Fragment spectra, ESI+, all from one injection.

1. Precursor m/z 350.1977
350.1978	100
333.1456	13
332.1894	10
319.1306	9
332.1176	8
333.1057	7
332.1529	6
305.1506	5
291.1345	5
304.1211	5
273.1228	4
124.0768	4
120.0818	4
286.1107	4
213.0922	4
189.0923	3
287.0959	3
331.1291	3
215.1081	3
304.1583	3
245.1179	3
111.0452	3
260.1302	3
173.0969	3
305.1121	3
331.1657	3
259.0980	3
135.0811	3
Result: Ion formula probably C19H28NO5+. This scan alone may not settle the call. Elutes at 4.0 min.

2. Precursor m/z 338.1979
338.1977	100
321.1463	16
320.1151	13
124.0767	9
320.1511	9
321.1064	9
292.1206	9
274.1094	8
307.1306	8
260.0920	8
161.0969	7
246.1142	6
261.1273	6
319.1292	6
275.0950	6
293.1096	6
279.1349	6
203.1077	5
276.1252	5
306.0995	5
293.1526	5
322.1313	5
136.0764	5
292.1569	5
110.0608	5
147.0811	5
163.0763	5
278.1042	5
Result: Ion formula probably C18H28NO5+. Elutes at 4.0 min.

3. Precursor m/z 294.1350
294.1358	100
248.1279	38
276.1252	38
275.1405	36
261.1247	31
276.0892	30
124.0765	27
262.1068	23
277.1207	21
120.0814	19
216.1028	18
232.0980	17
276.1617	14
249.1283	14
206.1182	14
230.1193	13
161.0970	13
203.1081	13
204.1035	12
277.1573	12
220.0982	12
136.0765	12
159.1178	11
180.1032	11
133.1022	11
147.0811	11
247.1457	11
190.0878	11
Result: Ion C15H20NO5+, likely [M+H]+ of C15H19NO5; structure open. (p = 0.84). Elutes at 4.0 min.
Peak assignments: 294.1358 = precursor | 276.1252 = C15H18NO4+ (loss of H2O) | 232.0980 = C13H14NO3+ (loss of C2H6O2) | 230.1193 = C14H16NO2+ (loss of CH2O2 + H2O) | 220.0982 = C12H14NO3+ (loss of C3H6O2) | 216.1028 = C13H14NO2+ (loss of C2H6O3) | 206.1182 = C12H16NO2+ (loss of C3H4O3) | 204.1035 = C12H14NO2+ (loss of C3H6O3) | 203.1081 = C13H15O2+ (loss of C2H5NO3) | 190.0878 = C11H12NO2+ | 180.1032 = C10H14NO2+ | 161.0970 = C11H13O+ | 159.1178 = C12H15+ | 147.0811 = C10H11O+ | 136.0765 = C8H10NO+ | 124.0765 = C7H10NO+ | 120.0814 = C8H10N+

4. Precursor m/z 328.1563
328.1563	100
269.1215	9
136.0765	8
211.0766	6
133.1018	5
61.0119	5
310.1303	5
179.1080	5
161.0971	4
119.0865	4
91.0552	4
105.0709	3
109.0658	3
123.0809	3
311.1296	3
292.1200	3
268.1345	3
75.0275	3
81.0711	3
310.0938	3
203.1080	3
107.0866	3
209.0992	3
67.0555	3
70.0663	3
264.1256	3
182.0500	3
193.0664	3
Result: Ion formula probably C19H22NO4+. (p = 0.89). Elutes at 4.0 min.
Peak assignments: 328.1563 = precursor | 311.1296 = C19H19O4+ (loss of NH3) | 268.1345 = C17H18NO2+ (loss of C2H4O2) | 264.1256 = C14H18NO4+ (loss of C5H4) | 211.0766 = C14H11O2+ | 203.1080 = C13H15O2+ | 193.0664 = C14H9O+ | 179.1080 = C11H15O2+ | 161.0971 = C11H13O+ | 136.0765 = C8H10NO+ | 119.0865 = C9H11+ | 109.0658 = C7H9O+ | 107.0866 = C8H11+ | 105.0709 = C8H9+ | 91.0552 = C7H7+ | 81.0711 = C6H9+ | 70.0663 = C4H8N+ | 67.0555 = C5H7+

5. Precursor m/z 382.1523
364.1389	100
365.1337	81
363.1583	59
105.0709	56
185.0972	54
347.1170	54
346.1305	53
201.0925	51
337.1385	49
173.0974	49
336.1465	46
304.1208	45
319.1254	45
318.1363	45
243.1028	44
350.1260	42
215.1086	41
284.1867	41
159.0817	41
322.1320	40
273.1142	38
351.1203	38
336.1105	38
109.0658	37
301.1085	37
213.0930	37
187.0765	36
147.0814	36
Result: Likely calcium adduct ion: CaC15H29NO6Na+. (p = 0.59). Elutes at 4.0 min.

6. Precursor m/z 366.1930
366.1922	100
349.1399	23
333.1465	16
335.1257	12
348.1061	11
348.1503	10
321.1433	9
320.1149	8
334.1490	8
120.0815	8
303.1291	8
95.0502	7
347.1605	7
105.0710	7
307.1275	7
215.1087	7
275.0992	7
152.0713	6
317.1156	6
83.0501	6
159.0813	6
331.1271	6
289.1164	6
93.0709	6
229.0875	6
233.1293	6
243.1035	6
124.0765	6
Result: Ion formula probably C19H28NO6+. Elutes at 4.0 min.

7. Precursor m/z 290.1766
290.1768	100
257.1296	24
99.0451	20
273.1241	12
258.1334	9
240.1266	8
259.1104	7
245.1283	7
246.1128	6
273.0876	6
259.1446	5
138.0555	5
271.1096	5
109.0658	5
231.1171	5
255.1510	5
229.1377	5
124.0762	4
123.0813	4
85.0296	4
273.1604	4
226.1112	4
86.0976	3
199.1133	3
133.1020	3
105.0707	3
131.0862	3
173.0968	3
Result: Ion formula probably C17H24NO3+. Elutes at 4.0 min.

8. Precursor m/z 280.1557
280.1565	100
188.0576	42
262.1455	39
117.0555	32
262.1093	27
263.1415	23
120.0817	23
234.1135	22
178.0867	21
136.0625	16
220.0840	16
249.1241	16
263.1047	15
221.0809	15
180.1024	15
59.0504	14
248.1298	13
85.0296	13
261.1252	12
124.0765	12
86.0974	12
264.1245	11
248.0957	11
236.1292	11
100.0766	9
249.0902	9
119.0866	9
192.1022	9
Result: The ion is C15H22NO4+. (p = 0.91). Elutes at 4.0 min.
Peak assignments: 280.1565 = precursor | 264.1245 = C14H18NO4+ (loss of CH4) | 262.1455 = C15H20NO3+ (loss of H2O) | 248.1298 = C14H18NO3+ (loss of CH4O) | 236.1292 = C13H18NO3+ (loss of C2H4O) | 234.1135 = C13H16NO3+ (loss of C2H6O) | 221.0809 = C12H13O4+ (loss of C3H9N) | 192.1022 = C11H14NO2+ (loss of C4H8O2) | 180.1024 = C10H14NO2+ | 178.0867 = C10H12NO2+ | 124.0765 = C7H10NO+ | 120.0817 = C8H10N+ | 119.0866 = C9H11+ | 117.0555 = C5H9O3+ | 100.0766 = C5H10NO+ | 86.0974 = C5H12N+ | 85.0296 = C4H5O2+ | 59.0504 = C3H7O+

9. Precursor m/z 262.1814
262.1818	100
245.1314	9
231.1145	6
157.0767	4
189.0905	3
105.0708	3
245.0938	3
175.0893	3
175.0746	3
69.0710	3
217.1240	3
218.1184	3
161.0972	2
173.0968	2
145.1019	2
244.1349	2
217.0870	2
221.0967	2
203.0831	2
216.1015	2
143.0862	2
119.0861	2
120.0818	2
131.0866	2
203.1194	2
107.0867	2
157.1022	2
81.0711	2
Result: Ion formula probably C16H24NO2+. (p = 0.81). Elutes at 4.0 min.
Peak assignments: 262.1818 = precursor | 218.1184 = C13H16NO2+ (loss of C3H8) | 217.1240 = C14H17O2+ (loss of C2H7N) | 173.0968 = C12H13O+ (loss of C4H11NO) | 161.0972 = C11H13O+ | 157.1022 = C12H13+ | 145.1019 = C11H13+ | 143.0862 = C11H11+ | 131.0866 = C10H11+ | 120.0818 = C8H10N+ | 119.0861 = C9H11+ | 107.0867 = C8H11+ | 105.0708 = C8H9+ | 81.0711 = C6H9+ | 69.0710 = C5H9+

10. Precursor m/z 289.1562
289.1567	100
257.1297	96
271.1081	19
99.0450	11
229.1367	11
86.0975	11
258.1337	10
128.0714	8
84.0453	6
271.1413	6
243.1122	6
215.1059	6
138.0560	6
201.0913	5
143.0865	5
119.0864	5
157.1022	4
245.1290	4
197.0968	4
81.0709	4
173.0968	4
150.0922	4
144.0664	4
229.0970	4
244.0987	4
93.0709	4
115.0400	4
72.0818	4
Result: Ion C16H21N2O3+, likely [M+H]+ of C16H20N2O3; structure open. (p = 0.78). Elutes at 4.0 min.
Peak assignments: 289.1567 = precursor | 257.1297 = C15H17N2O2+ (loss of CH4O) | 245.1290 = C14H17N2O2+ (loss of C2H4O) | 201.0913 = C13H13O2+ (loss of C3H8N2O) | 197.0968 = C14H13O+ (loss of C2H8N2O2) | 173.0968 = C12H13O+ | 157.1022 = C12H13+ | 150.0922 = C9H12NO+ | 143.0865 = C11H11+ | 138.0560 = C7H8NO2+ | 128.0714 = C6H10NO2+ | 119.0864 = C9H11+ | 99.0450 = C5H7O2+ | 86.0975 = C5H12N+ | 84.0453 = C4H6NO+ | 81.0709 = C6H9+

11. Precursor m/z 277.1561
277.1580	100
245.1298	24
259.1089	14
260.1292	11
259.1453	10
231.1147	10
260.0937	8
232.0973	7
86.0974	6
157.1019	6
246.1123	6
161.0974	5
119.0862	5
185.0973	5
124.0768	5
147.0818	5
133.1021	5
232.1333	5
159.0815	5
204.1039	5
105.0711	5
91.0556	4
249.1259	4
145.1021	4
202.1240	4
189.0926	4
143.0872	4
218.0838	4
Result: Ion formula probably C15H21N2O3+. (p = 0.72). Elutes at 4.0 min.
Peak assignments: 277.1580 = precursor | 260.1292 = C15H18NO3+ (loss of NH3) | 259.1453 = C15H19N2O2+ (loss of H2O) | 249.1259 = C13H17N2O3+ (loss of C2H4) | 245.1298 = C14H17N2O2+ (loss of CH4O) | 232.1333 = C14H18NO2+ (loss of CH3NO) | 232.0973 = C13H14NO3+ (loss of C2H7N) | 231.1147 = C13H15N2O2+ (loss of C2H6O) | 204.1039 = C12H14NO2+ (loss of C3H7NO) | 202.1240 = C13H16NO+ (loss of C2H5NO2) | 189.0926 = C12H13O2+ (loss of C3H8N2O) | 185.0973 = C13H13O+ (loss of C2H8N2O2) | 161.0974 = C11H13O+ | 159.0815 = C11H11O+ | 157.1019 = C12H13+ | 147.0818 = C10H11O+ | 145.1021 = C11H13+ | 143.0872 = C11H11+ | 124.0768 = C7H10NO+ | 119.0862 = C9H11+ | 105.0711 = C8H9+ | 91.0556 = C7H7+ | 86.0974 = C5H12N+

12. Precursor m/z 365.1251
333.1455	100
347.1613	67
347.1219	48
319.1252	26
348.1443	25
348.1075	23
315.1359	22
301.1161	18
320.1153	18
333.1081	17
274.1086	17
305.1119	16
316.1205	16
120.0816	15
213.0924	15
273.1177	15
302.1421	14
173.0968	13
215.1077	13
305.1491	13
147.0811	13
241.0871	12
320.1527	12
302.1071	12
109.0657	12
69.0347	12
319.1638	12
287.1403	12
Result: Fragments with one fitting formula: 120.0816 C8H10N+, 109.0657 C7H9O+, 69.0347 C4H5O+. Elutes at 4.1 min.

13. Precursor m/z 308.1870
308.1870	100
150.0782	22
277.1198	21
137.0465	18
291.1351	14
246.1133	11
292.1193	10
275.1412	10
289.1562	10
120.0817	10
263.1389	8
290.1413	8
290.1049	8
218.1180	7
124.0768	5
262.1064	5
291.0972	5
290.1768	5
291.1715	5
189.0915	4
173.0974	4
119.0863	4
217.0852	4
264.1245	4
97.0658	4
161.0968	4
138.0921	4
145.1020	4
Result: Ion formula probably C17H26NO4+. This scan alone may not settle the call. Elutes at 4.1 min.

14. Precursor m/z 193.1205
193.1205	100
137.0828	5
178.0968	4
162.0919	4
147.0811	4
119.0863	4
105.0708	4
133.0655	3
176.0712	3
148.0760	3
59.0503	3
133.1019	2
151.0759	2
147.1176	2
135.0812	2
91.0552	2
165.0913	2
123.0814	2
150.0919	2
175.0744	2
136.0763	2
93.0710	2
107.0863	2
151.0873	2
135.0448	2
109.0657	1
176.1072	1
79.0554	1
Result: Fragments with one fitting formula: 119.0863 C9H11+, 59.0503 C3H7O+. Elutes at 4.1 min.

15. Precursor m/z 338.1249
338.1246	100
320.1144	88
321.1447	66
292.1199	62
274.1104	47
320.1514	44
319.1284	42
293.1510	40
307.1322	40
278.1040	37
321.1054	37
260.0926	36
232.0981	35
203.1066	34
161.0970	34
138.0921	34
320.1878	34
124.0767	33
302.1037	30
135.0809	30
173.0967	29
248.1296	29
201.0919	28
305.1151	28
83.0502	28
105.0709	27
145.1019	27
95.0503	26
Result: Ion C16H20NO7+, likely [M+H]+ of C16H19NO7; structure open. (p = 0.83). Elutes at 4.1 min.
Peak assignments: 338.1246 = precursor | 320.1144 = C16H18NO6+ (loss of H2O) | 302.1037 = C16H16NO5+ (loss of 2 H2O) | 292.1199 = C15H18NO5+ (loss of CH2O2) | 278.1040 = C14H16NO5+ (loss of C2H4O2) | 274.1104 = C15H16NO4+ (loss of CH2O2 + H2O) | 260.0926 = C14H14NO4+ (loss of C2H6O3) | 248.1296 = C14H18NO3+ (loss of C2H2O4) | 232.0981 = C13H14NO3+ | 201.0919 = C13H13O2+ | 173.0967 = C12H13O+ | 161.0970 = C11H13O+ | 145.1019 = C11H13+ | 138.0921 = C8H12NO+ | 124.0767 = C7H10NO+ | 105.0709 = C8H9+ | 95.0503 = C6H7O+ | 83.0502 = C5H7O+

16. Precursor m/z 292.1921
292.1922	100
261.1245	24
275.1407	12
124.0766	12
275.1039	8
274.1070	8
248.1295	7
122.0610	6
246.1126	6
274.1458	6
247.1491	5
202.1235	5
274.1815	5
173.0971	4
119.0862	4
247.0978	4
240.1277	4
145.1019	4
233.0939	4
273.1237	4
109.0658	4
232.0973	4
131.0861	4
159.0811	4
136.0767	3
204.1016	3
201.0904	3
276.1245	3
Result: Ion formula probably C17H26NO3+. This ion alone may not settle the call. Elutes at 4.1 min.

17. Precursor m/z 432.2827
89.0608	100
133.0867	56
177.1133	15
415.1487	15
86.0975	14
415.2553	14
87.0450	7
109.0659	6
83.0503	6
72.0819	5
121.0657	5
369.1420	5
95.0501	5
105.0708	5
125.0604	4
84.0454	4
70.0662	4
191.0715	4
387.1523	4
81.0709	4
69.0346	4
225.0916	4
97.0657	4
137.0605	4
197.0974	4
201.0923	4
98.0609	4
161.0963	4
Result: Ion formula probably C18H42NO10+. (p = 0.59). Elutes at 4.1 min.
Peak assignments: 415.2553 = C18H39O10+ (loss of NH3) | 191.0715 = C11H11O3+ | 177.1133 = C8H17O4+ | 125.0604 = C7H9O2+ | 121.0657 = C8H9O+ | 109.0659 = C7H9O+ | 105.0708 = C8H9+ | 95.0501 = C6H7O+ | 89.0608 = C4H9O2+ | 87.0450 = C4H7O2+ | 86.0975 = C5H12N+ | 84.0454 = C4H6NO+ | 83.0503 = C5H7O+ | 81.0709 = C6H9+ | 72.0819 = C4H10N+ | 70.0662 = C4H8N+

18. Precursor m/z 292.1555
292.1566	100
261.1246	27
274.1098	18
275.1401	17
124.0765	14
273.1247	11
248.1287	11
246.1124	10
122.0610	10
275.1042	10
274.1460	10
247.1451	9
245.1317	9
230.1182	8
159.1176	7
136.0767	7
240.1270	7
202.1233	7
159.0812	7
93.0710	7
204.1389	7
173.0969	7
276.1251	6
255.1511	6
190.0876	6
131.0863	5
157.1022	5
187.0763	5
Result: Ion formula probably C16H22NO4+. (p = 0.75). Elutes at 4.1 min.
Peak assignments: 292.1566 = precursor | 276.1251 = C15H18NO4+ (loss of CH4) | 274.1460 = C16H20NO3+ (loss of H2O) | 248.1287 = C14H18NO3+ (loss of C2H4O) | 230.1182 = C14H16NO2+ (loss of C2H6O2) | 204.1389 = C13H18NO+ (loss of C3H4O3) | 202.1233 = C13H16NO+ (loss of C3H6O3) | 190.0876 = C11H12NO2+ | 187.0763 = C12H11O2+ | 173.0969 = C12H13O+ | 159.1176 = C12H15+ | 159.0812 = C11H11O+ | 157.1022 = C12H13+ | 136.0767 = C8H10NO+ | 131.0863 = C10H11+ | 124.0765 = C7H10NO+ | 122.0610 = C7H8NO+ | 93.0710 = C7H9+

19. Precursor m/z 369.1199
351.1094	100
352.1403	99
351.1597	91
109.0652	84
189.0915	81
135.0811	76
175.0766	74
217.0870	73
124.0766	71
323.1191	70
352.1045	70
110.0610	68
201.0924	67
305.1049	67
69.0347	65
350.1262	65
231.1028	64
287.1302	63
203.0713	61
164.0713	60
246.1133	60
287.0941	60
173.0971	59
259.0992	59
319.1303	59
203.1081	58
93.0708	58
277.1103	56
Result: Ion C17H21O9+, likely [M+H]+ of C17H20O9; structure open. (p = 0.86). Elutes at 4.1 min.
Peak assignments: 351.1094 = C17H19O8+ (loss of H2O) | 305.1049 = C16H17O6+ (loss of CH2O2 + H2O) | 287.0941 = C16H15O5+ (loss of CH6O4) | 277.1103 = C15H17O5+ (loss of C2H4O4) | 259.0992 = C15H15O4+ | 231.1028 = C14H15O3+ | 217.0870 = C13H13O3+ | 203.1081 = C13H15O2+ | 203.0713 = C12H11O3+ | 201.0924 = C13H13O2+ | 189.0915 = C12H13O2+ | 175.0766 = C11H11O2+ | 173.0971 = C12H13O+ | 109.0652 = C7H9O+ | 93.0708 = C7H9+ | 69.0347 = C4H5O+

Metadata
Source given for the study: environmental samples
Preparation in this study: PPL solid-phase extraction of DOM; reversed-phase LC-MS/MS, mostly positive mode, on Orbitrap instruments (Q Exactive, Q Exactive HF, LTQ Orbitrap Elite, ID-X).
Extract: PPL solid-phase extraction
Method: laboratory 12
Material: algae extract 45% in marine DOM
Title: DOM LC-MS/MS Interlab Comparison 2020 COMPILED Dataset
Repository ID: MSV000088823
